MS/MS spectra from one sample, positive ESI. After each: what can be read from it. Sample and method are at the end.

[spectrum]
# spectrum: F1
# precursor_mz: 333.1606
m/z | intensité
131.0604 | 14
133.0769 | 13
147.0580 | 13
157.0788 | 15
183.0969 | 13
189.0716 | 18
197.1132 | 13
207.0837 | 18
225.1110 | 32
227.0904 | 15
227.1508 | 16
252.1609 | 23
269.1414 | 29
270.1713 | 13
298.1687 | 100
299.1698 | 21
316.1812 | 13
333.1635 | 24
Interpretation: No annotation. Retention time: 3.1 min.

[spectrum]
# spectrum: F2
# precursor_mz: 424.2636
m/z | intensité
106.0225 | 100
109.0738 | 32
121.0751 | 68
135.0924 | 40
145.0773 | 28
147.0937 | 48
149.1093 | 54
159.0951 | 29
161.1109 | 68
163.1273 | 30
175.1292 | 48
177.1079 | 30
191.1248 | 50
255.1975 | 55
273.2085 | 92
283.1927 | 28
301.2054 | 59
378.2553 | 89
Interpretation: No confident match or formula. Retention time: 4.1 min.

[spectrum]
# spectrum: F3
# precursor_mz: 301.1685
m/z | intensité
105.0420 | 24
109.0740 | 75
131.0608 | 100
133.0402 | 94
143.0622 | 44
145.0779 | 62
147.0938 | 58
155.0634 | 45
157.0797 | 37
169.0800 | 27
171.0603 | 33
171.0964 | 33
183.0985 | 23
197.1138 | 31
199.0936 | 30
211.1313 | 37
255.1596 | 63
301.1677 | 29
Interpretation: Unknown. Retention time: 3.5 min.

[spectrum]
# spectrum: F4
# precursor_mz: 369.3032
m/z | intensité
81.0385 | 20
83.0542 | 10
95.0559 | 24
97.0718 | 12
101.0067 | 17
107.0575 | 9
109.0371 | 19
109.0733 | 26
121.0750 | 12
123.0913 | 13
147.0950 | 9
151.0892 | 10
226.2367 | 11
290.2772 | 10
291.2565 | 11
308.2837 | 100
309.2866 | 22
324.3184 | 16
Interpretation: Mass differences fit C6H6 to 291.2565. Small ions: 123.0913 C7H11N2+. Retention time: 5.7 min.

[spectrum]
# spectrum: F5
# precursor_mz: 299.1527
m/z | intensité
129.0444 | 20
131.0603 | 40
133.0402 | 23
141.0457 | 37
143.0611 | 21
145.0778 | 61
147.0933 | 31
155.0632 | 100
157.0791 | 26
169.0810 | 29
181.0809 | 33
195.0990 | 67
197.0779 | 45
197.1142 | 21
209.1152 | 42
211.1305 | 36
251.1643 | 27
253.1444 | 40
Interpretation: Small ions: 129.0444 C8H5N2+. Retention time: 3.9 min.

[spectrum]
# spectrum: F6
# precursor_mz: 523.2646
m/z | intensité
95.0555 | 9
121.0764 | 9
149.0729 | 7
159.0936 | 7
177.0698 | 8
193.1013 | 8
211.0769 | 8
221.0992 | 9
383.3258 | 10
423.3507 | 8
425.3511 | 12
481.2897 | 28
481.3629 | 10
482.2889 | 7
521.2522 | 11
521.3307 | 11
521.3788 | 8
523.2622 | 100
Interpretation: Small ions: 121.0764 C7H9N2+. Retention time: 5.6 min.

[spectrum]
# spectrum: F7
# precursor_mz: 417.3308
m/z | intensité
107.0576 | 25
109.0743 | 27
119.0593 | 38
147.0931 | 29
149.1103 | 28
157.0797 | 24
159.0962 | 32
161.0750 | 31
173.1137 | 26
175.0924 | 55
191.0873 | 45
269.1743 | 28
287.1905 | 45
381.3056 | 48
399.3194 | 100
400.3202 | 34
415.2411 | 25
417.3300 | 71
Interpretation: Mass differences fit H2O to 399.3194. Retention time: 5.1 min.

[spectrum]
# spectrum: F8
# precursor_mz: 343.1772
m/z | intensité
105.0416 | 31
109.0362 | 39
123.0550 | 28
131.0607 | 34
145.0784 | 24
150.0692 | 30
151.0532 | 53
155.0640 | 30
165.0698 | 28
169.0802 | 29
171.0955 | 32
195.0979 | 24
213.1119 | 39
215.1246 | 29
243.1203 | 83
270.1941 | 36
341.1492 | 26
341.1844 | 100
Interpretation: Small ions: 123.0550 C6H7N2O+. Retention time: 2.8 min.

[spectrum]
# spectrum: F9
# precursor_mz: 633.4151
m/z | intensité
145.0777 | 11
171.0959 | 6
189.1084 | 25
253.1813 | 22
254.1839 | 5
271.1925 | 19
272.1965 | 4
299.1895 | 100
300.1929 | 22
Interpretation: Composition C40H57O6+; not identified further. Another ion of the same compound would help confirm this. Much of the strong signal is not assigned to this ion. Retention time: 4.4 min.

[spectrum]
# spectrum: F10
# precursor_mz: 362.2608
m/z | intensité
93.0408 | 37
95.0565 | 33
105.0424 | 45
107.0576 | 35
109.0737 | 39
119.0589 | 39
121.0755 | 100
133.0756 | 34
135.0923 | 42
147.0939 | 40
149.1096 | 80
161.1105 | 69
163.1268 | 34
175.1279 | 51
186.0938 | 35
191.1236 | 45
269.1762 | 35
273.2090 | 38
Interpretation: No annotation. Retention time: 4.3 min.

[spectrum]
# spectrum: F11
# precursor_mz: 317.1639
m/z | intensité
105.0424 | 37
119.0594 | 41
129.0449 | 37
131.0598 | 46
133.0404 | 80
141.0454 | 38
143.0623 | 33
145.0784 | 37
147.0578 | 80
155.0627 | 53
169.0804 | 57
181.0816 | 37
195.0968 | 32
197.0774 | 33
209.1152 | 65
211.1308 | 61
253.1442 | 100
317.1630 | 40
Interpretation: Small ions: 129.0449 C8H5N2+. Retention time: 2.9 min.

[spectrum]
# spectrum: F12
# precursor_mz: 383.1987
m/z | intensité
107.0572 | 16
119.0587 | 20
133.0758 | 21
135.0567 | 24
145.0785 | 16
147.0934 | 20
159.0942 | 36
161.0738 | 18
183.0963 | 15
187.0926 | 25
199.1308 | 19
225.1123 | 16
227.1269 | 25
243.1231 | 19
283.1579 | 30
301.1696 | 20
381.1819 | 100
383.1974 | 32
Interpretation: Tentative composition C22H27N2O4+. Another ion of the same compound would help confirm this. Retention time: 3.2 min.

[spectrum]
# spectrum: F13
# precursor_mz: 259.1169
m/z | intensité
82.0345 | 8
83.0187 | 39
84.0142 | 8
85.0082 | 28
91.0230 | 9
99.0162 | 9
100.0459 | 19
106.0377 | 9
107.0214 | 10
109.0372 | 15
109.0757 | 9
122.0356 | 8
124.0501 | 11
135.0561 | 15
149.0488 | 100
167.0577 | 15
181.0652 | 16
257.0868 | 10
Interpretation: Small ions: 124.0501 C5H6N3O+, 109.0757 C6H9N2+. Retention time: 0.4 min.

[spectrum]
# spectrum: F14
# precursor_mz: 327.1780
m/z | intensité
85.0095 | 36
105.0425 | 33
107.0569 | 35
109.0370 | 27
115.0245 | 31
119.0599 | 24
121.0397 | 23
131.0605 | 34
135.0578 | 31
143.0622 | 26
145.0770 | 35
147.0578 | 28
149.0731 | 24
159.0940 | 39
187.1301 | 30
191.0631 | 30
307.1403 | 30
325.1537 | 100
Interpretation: Small ions: 119.0599 C7H7N2+. Retention time: 2.6 min.

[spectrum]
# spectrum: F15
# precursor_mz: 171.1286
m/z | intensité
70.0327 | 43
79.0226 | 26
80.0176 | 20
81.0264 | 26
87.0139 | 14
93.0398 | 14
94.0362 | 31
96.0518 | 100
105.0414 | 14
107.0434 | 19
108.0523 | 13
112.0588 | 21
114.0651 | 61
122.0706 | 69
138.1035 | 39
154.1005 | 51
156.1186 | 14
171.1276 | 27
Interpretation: Mass differences fit NH3 to 154.1005. Retention time: 0.3 min.

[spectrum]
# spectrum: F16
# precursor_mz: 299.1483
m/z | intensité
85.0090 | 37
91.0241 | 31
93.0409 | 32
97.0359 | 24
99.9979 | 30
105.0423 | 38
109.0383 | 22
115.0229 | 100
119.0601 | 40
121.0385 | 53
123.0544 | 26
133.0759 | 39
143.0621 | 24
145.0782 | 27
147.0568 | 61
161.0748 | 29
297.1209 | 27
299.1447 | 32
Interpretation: Small ions: 119.0601 C7H7N2+. Retention time: 2.5 min.

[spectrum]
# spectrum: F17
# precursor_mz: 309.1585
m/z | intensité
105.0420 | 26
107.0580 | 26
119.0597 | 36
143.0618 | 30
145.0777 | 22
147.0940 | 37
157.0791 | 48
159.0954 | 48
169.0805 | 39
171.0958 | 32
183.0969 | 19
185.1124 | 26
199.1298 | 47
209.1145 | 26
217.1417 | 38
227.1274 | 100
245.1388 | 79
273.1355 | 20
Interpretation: No annotation. Retention time: 2.8 min.

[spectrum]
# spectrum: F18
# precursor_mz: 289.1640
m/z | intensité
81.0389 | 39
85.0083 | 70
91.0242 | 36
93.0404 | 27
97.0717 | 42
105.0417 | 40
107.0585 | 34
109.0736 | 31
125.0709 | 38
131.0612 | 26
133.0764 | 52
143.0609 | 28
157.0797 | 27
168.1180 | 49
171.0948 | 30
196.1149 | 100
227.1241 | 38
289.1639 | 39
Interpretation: Small ions: 125.0709 C6H9N2O+. Retention time: 2.9 min.

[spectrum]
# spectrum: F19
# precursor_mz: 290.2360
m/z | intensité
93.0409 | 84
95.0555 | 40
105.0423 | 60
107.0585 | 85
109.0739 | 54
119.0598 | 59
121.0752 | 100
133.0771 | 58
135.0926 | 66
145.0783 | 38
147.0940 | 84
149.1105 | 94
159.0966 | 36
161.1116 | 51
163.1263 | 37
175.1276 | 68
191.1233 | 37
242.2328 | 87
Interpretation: Mass differences fit CH4S to 242.2328. Retention time: 4.3 min.

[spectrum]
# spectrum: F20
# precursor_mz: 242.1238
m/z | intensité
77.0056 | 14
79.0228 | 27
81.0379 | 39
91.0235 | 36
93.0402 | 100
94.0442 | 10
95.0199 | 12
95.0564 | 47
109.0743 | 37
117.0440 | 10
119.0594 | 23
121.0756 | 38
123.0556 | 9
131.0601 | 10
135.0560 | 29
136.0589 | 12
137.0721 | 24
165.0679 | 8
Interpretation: Small ions: 123.0556 C6H7N2O+. Retention time: 2.5 min.

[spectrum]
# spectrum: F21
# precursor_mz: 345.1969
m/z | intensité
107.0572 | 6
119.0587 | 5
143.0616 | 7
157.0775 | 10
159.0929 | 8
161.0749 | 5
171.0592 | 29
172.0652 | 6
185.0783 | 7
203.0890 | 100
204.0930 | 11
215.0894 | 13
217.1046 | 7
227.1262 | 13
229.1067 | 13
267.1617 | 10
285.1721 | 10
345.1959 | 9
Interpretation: Ranked ion formulas (unconfirmed): C15H29N4O3S+ (40% of fragment height). Retention time: 4.5 min.

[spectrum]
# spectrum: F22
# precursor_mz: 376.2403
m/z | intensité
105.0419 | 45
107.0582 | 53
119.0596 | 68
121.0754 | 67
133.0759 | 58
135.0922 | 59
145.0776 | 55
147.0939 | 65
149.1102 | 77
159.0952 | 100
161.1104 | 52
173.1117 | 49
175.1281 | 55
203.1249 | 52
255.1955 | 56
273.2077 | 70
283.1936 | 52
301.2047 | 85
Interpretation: Unknown. Retention time: 4.2 min.

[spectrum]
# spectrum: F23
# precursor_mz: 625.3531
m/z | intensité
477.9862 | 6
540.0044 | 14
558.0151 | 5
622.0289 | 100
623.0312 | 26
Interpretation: Tentative composition C40H49O6+. This spectrum alone may not be enough to confirm it. Much of the strong signal is not assigned to this ion. Retention time: 4.0 min.

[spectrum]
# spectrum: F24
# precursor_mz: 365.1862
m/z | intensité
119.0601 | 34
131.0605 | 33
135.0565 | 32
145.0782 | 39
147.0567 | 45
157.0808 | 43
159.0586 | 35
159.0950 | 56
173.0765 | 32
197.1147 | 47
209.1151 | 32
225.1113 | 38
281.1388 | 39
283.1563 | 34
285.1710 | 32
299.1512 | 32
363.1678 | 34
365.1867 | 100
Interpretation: Tentative composition C22H25N2O3+. This scan alone may not settle the call. Retention time: 3.0 min.

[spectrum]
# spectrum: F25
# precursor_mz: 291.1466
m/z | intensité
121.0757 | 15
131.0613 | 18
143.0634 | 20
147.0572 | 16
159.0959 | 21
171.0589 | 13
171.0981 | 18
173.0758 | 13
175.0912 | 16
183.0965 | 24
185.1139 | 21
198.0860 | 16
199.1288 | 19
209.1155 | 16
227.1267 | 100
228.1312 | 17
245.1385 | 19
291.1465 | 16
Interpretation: Small ions: 121.0757 C7H9N2+. Retention time: 3.2 min.

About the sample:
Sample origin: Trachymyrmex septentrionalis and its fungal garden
Mass spectrometer: impact HD
Material: fungus garden
Latitude and longitude as deposited: 34.93 N, 79.36 W
Extract: dichloromethane:methanol 2:1
Dataset: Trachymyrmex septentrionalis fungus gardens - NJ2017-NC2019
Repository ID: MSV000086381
